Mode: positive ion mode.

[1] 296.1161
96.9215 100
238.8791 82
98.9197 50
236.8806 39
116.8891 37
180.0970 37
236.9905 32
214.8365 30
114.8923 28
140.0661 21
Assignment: No confident formula. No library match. Elutes at 0.4 min.

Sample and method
Organism or sample type: Ovis aries
Material: plasma
Dose: high
Treatment: gestational BPA
Study: Metabolomics Workbench ST000686 - GNPS - Lipodomics and Gestational bisphenol A (BPA) exposure
Tags: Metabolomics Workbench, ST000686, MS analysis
